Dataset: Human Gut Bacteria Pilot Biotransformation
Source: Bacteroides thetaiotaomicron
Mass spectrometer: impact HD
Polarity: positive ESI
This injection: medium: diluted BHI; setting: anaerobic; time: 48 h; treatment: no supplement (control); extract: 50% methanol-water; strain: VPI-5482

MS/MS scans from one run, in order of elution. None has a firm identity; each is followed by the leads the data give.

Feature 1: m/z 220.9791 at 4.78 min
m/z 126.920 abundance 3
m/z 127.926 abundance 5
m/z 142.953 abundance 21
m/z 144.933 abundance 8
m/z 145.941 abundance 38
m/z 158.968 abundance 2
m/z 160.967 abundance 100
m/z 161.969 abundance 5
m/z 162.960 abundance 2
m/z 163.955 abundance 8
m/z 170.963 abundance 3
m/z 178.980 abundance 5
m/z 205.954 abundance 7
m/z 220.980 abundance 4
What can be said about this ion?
Likely inorganic or metal-containing ion. Confidence 0.80.

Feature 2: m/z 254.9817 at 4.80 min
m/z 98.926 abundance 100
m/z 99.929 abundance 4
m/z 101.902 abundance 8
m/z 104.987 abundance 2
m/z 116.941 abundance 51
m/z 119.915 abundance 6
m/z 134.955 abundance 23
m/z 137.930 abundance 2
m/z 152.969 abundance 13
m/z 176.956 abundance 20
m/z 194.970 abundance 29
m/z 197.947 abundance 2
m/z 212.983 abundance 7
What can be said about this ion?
Likely inorganic or metal-containing ion. Confidence 0.80.

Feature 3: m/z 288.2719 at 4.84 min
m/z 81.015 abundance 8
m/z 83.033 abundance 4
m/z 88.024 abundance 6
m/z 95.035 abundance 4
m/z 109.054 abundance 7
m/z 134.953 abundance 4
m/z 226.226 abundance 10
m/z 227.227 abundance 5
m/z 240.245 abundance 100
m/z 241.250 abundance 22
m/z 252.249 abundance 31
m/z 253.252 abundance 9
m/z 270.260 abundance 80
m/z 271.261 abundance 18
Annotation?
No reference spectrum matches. No confident formula. Neutral losses: H2O to 270.260, 2 H2O to 252.249.

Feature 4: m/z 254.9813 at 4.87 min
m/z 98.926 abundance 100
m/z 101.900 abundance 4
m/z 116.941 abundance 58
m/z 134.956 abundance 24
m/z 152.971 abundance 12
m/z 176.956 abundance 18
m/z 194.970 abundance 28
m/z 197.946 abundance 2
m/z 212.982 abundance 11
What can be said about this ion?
Likely inorganic or metal-containing ion. Confidence 0.80.

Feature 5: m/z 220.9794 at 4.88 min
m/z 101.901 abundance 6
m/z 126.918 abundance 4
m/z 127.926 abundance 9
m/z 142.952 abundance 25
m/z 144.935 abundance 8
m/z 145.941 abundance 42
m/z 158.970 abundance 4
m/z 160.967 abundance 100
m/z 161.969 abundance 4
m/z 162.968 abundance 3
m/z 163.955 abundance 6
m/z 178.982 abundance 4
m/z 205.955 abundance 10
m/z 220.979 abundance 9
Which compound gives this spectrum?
Likely inorganic or metal-containing ion. Confidence 0.80.

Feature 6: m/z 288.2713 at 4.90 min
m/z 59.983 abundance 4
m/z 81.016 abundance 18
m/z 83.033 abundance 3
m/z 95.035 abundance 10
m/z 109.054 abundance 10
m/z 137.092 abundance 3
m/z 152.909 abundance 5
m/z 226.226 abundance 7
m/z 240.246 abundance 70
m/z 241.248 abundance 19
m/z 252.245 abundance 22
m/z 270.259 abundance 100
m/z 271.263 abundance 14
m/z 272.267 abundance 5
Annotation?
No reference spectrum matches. No confident formula. Neutral losses: H2O to 270.259.

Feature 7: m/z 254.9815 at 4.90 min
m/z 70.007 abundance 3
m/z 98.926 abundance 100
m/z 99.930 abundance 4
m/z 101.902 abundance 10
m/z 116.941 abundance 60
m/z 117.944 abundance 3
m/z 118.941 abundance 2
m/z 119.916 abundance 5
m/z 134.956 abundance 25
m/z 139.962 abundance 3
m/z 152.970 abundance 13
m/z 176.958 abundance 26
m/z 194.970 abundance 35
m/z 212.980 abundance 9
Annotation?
Likely inorganic or metal-containing ion. Confidence 0.80.

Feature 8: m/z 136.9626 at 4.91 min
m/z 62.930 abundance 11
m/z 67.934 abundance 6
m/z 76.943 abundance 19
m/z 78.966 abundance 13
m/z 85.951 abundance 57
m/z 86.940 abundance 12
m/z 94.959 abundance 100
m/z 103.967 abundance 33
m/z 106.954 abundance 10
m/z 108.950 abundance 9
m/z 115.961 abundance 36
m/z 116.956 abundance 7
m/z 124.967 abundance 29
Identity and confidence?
Likely inorganic or metal-containing ion. Confidence 0.80.

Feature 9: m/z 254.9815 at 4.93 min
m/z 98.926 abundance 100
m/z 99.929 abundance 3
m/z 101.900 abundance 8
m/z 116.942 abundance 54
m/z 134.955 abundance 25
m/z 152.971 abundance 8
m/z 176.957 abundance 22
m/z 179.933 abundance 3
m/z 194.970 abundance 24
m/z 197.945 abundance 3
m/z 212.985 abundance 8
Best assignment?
Likely inorganic or metal-containing ion. Confidence 0.80.

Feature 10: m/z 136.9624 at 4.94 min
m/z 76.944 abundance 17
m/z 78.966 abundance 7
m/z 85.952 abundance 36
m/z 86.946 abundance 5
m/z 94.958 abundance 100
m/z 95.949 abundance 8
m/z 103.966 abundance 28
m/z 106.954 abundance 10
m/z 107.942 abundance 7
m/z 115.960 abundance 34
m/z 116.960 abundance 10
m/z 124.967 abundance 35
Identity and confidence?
Likely inorganic or metal-containing ion. Confidence 0.80.

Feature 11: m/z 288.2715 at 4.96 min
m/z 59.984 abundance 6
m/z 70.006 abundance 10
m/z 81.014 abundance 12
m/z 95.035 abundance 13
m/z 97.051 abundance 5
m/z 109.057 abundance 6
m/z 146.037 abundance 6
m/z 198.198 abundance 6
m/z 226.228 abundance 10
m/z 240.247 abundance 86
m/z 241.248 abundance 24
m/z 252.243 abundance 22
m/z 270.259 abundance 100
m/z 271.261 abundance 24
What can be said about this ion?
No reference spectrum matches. No confident formula. Neutral losses: H2O to 270.259.

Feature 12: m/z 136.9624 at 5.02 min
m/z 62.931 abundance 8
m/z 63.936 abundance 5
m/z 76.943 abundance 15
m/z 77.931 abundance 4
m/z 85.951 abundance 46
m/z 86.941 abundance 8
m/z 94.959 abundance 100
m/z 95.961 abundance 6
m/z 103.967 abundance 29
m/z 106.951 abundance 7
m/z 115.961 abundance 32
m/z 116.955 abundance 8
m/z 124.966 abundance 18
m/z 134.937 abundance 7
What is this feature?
Likely inorganic or metal-containing ion. Confidence 0.80.

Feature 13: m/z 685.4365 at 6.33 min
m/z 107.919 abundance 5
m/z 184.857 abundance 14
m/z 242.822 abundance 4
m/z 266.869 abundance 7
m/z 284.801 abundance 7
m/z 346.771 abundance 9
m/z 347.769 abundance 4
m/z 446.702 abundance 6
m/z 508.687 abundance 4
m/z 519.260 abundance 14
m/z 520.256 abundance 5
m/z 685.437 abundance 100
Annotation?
Composition C42H63NaO4P+; not identified further. This ion alone may not settle the call.

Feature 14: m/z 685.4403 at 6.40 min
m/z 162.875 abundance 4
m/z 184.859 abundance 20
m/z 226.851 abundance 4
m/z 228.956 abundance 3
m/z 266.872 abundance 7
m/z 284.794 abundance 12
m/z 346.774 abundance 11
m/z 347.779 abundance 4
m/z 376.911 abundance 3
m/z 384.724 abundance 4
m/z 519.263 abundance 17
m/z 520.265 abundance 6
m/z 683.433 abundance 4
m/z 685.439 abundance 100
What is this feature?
Best ion formula, uncertain: C42H63NaO4P+. This ion alone may not settle the call.

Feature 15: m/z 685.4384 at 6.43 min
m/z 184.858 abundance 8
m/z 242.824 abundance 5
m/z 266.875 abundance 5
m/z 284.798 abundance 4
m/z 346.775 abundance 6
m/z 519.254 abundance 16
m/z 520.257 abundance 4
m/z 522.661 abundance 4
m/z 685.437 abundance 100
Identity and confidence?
Best ion formula, uncertain: C42H63NaO4P+. This ion alone may not settle the call.

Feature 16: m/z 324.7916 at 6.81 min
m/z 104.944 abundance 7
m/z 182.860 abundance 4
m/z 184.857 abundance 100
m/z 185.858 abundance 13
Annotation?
Likely inorganic or metal-containing ion. Confidence 0.80.

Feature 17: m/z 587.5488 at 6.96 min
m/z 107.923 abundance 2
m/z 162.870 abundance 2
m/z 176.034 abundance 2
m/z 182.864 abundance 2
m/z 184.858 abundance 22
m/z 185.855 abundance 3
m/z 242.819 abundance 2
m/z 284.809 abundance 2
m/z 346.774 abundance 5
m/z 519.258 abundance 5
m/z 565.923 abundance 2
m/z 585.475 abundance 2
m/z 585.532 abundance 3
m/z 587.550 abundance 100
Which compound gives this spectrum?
Likely inorganic or metal-containing ion. Confidence 0.80.

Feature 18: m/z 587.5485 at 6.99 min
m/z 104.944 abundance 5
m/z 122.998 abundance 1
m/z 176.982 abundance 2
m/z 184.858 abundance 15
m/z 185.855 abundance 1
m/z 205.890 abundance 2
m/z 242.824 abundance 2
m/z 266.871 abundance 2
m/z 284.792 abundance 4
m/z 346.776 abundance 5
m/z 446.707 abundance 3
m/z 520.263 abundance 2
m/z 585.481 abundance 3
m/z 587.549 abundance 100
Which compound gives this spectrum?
Likely inorganic or metal-containing ion. Confidence 0.80.

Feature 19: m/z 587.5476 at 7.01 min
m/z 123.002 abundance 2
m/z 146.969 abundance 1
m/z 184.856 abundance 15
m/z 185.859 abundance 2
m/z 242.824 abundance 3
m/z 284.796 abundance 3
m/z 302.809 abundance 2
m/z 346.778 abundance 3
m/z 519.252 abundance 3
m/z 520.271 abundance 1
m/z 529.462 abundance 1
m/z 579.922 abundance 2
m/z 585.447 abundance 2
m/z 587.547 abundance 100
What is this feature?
Likely inorganic or metal-containing ion. Confidence 0.80.

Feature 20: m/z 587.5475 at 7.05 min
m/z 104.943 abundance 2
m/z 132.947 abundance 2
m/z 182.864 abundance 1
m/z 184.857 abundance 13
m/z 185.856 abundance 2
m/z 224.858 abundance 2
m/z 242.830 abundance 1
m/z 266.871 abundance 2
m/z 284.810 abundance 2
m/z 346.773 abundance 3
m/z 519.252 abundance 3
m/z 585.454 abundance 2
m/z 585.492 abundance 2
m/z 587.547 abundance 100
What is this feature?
Likely inorganic or metal-containing ion. Confidence 0.65.

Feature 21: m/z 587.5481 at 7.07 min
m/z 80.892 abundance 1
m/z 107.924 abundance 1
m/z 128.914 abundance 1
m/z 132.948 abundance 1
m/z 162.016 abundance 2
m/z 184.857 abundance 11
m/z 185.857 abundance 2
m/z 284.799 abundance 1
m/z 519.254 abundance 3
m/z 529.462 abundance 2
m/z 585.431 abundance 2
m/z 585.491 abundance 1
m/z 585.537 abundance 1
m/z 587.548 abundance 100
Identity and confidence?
Likely inorganic or metal-containing ion. Confidence 0.65.

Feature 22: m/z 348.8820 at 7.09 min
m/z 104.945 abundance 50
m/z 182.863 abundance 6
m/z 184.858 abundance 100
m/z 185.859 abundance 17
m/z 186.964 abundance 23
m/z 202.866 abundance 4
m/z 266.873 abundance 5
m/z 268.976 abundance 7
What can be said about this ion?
Likely inorganic or metal-containing ion. Confidence 0.80.

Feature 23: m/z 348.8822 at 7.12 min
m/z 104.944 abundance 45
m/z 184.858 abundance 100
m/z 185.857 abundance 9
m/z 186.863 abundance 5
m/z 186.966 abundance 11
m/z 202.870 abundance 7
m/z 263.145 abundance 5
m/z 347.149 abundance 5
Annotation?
Likely inorganic or metal-containing ion. Confidence 0.80.

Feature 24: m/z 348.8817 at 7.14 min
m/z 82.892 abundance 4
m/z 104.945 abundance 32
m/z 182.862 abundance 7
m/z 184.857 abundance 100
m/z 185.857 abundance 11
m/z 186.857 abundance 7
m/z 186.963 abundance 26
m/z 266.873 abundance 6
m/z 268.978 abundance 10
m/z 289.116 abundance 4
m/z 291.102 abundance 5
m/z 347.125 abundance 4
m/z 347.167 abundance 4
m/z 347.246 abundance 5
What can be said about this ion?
Likely inorganic or metal-containing ion. Confidence 0.80.

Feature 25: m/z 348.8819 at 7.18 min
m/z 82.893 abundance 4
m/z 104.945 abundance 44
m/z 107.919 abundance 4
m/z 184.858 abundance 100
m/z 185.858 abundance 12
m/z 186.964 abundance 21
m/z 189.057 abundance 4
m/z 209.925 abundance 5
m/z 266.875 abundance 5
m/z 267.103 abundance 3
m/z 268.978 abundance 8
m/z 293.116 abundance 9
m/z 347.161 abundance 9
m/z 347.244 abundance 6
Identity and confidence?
Likely inorganic or metal-containing ion. Confidence 0.80.

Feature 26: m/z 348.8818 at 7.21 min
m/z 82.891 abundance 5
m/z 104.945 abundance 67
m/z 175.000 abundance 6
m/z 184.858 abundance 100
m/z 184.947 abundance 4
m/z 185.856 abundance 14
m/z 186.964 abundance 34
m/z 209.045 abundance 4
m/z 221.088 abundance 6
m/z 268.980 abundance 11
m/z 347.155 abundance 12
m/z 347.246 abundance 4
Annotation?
Likely inorganic or metal-containing ion. Confidence 0.80.

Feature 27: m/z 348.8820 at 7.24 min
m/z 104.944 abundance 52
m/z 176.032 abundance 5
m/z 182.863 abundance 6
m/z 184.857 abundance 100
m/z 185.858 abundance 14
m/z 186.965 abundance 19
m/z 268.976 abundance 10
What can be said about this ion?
Likely inorganic or metal-containing ion. Confidence 0.80.

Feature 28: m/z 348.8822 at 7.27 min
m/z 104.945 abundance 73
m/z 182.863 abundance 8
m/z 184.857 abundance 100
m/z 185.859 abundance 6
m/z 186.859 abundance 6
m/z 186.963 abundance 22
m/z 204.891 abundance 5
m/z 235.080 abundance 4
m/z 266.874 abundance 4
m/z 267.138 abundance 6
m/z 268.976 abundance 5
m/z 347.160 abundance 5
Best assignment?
Likely inorganic or metal-containing ion. Confidence 0.80.

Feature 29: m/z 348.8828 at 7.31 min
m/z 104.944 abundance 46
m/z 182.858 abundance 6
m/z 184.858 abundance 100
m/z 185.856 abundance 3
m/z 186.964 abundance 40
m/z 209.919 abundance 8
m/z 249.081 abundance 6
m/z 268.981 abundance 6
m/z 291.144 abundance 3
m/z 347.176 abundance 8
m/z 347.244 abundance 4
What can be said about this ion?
Likely inorganic or metal-containing ion. Confidence 0.80.
